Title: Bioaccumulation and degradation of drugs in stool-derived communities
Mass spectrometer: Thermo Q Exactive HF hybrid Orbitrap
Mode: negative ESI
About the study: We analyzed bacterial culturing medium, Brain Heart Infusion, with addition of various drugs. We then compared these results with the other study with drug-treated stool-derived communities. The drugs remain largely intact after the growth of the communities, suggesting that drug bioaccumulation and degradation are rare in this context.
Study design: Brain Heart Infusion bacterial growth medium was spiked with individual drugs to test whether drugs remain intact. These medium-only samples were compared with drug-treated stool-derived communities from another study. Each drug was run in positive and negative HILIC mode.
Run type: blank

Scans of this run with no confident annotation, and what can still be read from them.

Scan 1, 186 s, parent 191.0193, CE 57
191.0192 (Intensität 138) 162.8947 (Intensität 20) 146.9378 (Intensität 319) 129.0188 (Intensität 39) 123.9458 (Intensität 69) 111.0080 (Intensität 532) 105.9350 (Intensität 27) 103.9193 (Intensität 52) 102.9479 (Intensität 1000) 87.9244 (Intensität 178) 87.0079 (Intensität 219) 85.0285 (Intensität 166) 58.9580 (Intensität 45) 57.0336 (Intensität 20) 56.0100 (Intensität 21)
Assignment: Composition C6H7O7-; not identified further. This scan alone may not settle the call. Much of the strong signal is not assigned to this ion. The spectrum may be mixed.

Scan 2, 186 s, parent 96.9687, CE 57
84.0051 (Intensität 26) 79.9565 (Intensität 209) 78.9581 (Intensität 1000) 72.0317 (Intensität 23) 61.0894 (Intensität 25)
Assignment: Likely inorganic or metal-containing ion. Estimated probability 0.65. The spectrum may be mixed.

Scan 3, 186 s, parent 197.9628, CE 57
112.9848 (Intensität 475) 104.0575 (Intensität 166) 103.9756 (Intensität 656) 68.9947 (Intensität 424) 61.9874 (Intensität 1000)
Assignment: Reads as salt cluster ion (C2NO5F3Na-). Estimated probability 0.97.

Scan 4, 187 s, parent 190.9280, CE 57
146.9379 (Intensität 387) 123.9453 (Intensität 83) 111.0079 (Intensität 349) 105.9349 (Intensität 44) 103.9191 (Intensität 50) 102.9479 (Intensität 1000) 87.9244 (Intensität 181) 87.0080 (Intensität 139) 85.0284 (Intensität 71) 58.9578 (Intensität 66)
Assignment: Likely inorganic or metal-containing ion. Estimated probability 0.80.

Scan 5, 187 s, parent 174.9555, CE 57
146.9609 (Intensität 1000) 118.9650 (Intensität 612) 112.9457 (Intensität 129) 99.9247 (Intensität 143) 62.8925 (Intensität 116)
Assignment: Reads as calcium adduct ion (CaC3H3O6-). Estimated probability 0.89.

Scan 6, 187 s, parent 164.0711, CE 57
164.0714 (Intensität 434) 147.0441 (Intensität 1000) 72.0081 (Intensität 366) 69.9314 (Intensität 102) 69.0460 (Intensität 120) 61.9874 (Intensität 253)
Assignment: Composition C9H10NO2-; not identified further. This scan alone may not settle the call.

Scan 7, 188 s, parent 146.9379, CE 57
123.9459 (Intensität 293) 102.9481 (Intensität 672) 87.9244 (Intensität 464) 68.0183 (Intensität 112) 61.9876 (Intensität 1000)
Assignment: Likely inorganic or metal-containing ion. Estimated probability 0.80.

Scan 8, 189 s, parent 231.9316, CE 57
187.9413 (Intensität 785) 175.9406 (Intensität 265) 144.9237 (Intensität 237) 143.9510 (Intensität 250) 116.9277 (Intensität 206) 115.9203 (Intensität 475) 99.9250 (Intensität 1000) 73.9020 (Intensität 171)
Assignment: Likely inorganic or metal-containing ion. Estimated probability 0.80.

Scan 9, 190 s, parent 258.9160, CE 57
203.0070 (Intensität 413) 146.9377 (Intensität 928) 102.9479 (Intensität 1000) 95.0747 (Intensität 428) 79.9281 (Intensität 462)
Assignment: Likely inorganic or metal-containing ion. Estimated probability 0.65.

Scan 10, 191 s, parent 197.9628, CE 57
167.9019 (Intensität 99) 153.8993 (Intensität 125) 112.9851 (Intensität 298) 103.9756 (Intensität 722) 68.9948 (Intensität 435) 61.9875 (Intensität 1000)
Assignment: Reads as salt cluster ion (C2NO5F3Na-). Estimated probability 0.97.

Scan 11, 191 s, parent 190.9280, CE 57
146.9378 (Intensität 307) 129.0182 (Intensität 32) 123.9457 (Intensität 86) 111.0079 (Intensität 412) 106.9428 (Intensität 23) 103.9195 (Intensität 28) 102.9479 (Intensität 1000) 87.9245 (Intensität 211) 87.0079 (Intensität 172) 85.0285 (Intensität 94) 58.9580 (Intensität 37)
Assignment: Likely inorganic or metal-containing ion. Estimated probability 0.80.

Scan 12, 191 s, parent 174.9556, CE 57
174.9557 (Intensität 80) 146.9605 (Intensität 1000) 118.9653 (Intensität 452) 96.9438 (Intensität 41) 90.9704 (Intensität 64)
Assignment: Reads as calcium adduct ion (CaC3H3O6-). Estimated probability 0.89.

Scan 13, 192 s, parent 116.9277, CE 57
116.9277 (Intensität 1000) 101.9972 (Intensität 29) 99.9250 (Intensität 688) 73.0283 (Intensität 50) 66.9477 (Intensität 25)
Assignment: Likely inorganic or metal-containing ion. Estimated probability 0.65.

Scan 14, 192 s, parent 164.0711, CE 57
164.0714 (Intensität 670)(C9H10NO2- (precursor)) 147.0445 (Intensität 1000)(C9H7O2- loss of NH3) 72.0079 (Intensität 264) 61.9872 (Intensität 355)
Assignment: Composition C9H10NO2-; not identified further. This scan alone may not settle the call. Estimated probability 0.98.

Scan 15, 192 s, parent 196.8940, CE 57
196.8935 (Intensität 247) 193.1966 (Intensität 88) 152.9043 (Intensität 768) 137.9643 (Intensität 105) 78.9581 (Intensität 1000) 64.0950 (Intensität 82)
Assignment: Likely inorganic or metal-containing ion. This scan alone may not settle the call. Estimated probability 0.78.

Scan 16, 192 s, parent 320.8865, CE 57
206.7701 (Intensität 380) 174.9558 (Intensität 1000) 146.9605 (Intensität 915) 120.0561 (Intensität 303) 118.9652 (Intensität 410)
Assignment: Likely inorganic or metal-containing ion. Estimated probability 0.65.
